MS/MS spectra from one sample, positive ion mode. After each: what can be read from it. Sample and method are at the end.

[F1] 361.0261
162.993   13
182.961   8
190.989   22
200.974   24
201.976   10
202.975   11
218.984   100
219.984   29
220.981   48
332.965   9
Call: Reads as inorganic or metal-containing ion. (p = 0.80). It comes off at 0.2 min.

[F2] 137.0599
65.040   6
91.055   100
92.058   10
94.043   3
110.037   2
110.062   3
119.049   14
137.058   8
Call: Ion formula C8H9O2+; adduct and structure open. A better scan would help confirm this. It comes off at 0.3 min.

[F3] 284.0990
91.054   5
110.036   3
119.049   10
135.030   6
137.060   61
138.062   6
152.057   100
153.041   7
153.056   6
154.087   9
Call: Tentatively Guanosine, Nc1nc2c(ncn2C2OC(CO)C(O)C2O)c(=O)[nH]1 or a related isomer (C10H13N5O5, [M+H]+). Likely class: Purine nucleosides. (p = 0.65). It comes off at 0.4 min.
Annotated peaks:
- 154.087 C8H12NO2+
- 153.041 C5H5N4O2+
- 152.057 C5H6N5O+
- 135.030 C5H3N4O+
- 91.054 C7H7+
Possible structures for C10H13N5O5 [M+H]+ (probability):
- Guanosine, Nc1nc2c(ncn2C2OC(CO)C(O)C2O)c(=O)[nH]1, p=0.24
- none of these, p=0.76

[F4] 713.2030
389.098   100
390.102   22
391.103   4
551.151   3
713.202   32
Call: Tentative formulas, best first: C30H37N2O18+ (score 0.19, explains 100%); C42H33O11+ (score 0.18, explains 95%). Mass differences fit C12H20O10 to 389.098. It comes off at 0.6 min.

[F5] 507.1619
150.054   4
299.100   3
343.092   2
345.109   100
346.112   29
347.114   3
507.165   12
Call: Ion C23H27N2O11+, likely [M+H]+ of C23H26N2O11; structure open. (p = 0.82). It comes off at 0.8 min.
Annotated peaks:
- 507.165 C23H27N2O11+ (precursor)
- 345.109 C17H17N2O6+
Possible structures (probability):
- 2-Decarboxybetanin, O=C(O)C1=CC(=CC=[N+]2CCc3cc(OC4OC(CO)C(O)C(O)C4O)c(O)cc32)CC(C(=O)O)N1 as [M]+, p=0.09
- O=C(O)C1CC(C=CN2c3cc(O)c(OC4OC(CO)C(O)C(O)C4O)cc3CC2C(=O)O)=CC=N1 as [M+H]+, p=0.07
- none of these, p=0.84

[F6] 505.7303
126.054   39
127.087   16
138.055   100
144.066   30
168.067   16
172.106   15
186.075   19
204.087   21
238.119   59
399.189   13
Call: Small ions: 144.066 C6H10NO3+, 138.055 C7H8NO2+. It comes off at 1.0 min.

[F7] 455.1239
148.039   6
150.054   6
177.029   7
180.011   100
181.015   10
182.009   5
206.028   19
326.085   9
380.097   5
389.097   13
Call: Tentative formulas, best first: C18H23N4O8S+ (score 0.16, explains 100%). It comes off at 1.1 min.

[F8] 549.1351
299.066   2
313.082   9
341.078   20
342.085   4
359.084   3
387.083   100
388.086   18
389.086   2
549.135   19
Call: Ion C24H25N2O13+, likely [M+H]+ of C24H24N2O13; structure open. (p = 0.81). It comes off at 2.4 min.
Annotated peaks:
- 549.135 C24H25N2O13+ (precursor)
- 387.083 C18H15N2O8+
- 341.078 C17H13N2O6+
- 313.082 C16H13N2O5+
Possible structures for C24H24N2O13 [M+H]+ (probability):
- Neobetanin, O=C(O)c1cc(C=CN2c3cc(O)c(OC4OC(CO)C(O)C(O)C4O)cc3CC2C(=O)O)cc(C(=O)O)n1, p=0.42
- none of these, p=0.58

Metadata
Source given for the study: food metagenome
MS platform: maXis
Study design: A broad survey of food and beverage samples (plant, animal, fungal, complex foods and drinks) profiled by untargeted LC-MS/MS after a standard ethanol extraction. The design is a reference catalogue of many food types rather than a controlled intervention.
Run details: material: beverage; food category: beverage_alcoholic; setting: liquid; method: C18 reverse phase UHPLC, ESI positive, Bruker maXis impact HD; extract: ethanol-water (9:1)
Project: GFOP - Food - Beverage - Data set 1
